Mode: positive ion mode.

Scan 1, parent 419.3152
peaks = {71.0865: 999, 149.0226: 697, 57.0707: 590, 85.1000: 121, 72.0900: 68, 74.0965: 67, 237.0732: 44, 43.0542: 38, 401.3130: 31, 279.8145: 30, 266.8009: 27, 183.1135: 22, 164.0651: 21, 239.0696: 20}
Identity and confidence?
Tentative composition C26H43O4+. The call may need more than this one scan. tR 90.2 min.
Peak assignments: 57.0707 C4H9+; 85.1000 C6H13+; 149.0226 C8H5O3+

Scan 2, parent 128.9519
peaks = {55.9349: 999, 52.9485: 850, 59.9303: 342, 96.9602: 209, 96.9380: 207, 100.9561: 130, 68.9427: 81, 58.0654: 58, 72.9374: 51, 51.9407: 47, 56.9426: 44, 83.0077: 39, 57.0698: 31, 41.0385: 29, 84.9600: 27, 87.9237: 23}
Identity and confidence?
Likely inorganic or metal-containing ion. tR 90.2 min.

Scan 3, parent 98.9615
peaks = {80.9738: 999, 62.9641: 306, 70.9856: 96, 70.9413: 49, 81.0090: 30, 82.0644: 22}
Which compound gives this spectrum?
Likely inorganic or metal-containing ion. A better scan would help confirm this. tR 90.2 min.

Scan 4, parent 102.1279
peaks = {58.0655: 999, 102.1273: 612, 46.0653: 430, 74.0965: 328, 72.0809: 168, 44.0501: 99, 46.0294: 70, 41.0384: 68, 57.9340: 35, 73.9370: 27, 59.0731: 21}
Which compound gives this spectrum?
[M+H]+ of C6H15N; a weak lead is Triethylamine, CCN(CC)CC or something close to it. Class: Organonitrogen compounds. tR 90.3 min.
Structure candidates for C6H15N [M+H]+, most likely first: Triethylamine, CCN(CC)CC (47%); other (53%)
Peak assignments: 41.0384 C3H5+ loss of C3H11N; 44.0501 C2H6N+ loss of C4H10; 46.0653 C2H8N+ loss of C4H8; 58.0655 C3H8N+ loss of C3H8; 72.0809 C4H10N+ loss of C2H6; 74.0965 C4H12N+ loss of C2H4; 102.1273 C6H16N+ precursor

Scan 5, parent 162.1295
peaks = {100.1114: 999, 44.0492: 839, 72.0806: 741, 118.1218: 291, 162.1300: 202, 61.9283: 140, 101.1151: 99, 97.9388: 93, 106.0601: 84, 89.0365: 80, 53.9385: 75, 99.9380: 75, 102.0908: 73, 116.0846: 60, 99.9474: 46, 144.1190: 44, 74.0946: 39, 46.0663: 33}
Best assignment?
Fragments with one fitting formula: 100.1114 C6H14N+, 72.0806 C4H10N+, 44.0492 C2H6N+. tR 90.3 min.

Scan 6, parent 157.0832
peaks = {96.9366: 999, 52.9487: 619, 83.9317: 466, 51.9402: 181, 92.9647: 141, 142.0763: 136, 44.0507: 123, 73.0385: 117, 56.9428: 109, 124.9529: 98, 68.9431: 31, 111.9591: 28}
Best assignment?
Likely inorganic or metal-containing ion. tR 90.4 min.

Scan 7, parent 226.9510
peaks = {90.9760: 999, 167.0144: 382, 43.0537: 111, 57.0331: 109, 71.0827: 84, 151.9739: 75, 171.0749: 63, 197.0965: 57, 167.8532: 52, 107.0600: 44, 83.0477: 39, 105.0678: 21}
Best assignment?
No annotation. tR 90.4 min.

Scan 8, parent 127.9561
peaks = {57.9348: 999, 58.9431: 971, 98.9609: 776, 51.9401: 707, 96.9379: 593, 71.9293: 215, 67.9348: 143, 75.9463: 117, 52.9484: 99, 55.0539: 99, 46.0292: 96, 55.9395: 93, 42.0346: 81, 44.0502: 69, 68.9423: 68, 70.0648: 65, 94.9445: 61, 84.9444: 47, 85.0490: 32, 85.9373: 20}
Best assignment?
Likely inorganic or metal-containing ion. tR 90.5 min.

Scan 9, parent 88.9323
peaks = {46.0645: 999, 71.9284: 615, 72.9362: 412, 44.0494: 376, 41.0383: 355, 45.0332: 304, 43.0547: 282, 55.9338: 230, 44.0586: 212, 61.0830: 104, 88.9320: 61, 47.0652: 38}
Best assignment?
Probably not a sample metabolite as such: iron adduct ion, FeHO2+. tR 90.5 min.

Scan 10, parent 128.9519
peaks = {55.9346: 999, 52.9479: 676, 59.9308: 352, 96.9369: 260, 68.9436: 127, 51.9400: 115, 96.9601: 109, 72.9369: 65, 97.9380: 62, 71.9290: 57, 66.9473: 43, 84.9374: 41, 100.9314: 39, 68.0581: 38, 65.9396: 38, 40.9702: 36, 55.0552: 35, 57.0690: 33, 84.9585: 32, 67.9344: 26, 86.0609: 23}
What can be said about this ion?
Likely inorganic or metal-containing ion. tR 90.8 min.

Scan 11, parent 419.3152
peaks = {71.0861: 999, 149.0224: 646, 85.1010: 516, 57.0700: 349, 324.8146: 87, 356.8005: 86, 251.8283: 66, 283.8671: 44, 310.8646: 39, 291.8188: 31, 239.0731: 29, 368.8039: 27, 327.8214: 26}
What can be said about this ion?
Formula candidates: C26H43O4+ (score 0.85, explains 55%). The first would be C26H42O4 as [M+H]+. Under C26H43O4+: fragment formulas: 149.0224 C8H5O3+, 85.1010 C6H13+, 71.0861 C5H11+, 57.0700 C4H9+. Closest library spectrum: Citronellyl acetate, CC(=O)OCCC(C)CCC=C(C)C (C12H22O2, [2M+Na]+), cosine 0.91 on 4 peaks; too weak to name it. tR 90.9 min.

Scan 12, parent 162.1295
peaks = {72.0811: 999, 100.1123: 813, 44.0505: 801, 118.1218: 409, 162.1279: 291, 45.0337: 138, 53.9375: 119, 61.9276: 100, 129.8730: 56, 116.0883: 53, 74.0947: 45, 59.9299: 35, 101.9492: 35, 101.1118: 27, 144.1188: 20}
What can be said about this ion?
Fragments with one fitting formula: 100.1123 C6H14N+, 72.0811 C4H10N+. tR 90.9 min.

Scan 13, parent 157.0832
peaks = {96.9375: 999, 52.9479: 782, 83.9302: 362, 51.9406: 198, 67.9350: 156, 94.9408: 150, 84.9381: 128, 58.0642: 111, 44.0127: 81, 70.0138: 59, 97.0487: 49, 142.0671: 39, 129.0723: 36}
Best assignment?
Likely inorganic or metal-containing ion. tR 90.9 min.

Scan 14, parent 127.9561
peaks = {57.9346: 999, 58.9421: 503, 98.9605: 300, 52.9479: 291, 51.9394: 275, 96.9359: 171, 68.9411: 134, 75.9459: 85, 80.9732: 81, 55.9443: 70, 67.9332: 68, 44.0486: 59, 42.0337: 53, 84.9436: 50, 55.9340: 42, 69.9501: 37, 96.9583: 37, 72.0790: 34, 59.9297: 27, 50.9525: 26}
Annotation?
Likely inorganic or metal-containing ion. tR 91.0 min.

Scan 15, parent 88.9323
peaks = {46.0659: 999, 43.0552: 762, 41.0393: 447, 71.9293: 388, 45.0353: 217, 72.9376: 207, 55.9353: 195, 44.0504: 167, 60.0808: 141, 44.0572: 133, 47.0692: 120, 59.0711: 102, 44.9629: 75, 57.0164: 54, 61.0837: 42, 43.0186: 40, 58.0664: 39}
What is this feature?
Probably not a sample metabolite as such: iron adduct ion, FeHO2+. tR 91.1 min.

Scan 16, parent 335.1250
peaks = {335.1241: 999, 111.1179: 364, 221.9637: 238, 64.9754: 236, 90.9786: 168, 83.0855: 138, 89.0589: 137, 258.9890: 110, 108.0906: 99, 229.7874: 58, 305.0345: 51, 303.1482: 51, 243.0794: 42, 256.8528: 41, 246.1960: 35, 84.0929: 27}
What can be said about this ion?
Fragments with one fitting formula: 89.0589 C4H9O2+, 83.0855 C6H11+. tR 91.3 min.

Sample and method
Source: Homo sapiens
Mass spectrometer: 6545 Q-TOF LC/MS
Dataset: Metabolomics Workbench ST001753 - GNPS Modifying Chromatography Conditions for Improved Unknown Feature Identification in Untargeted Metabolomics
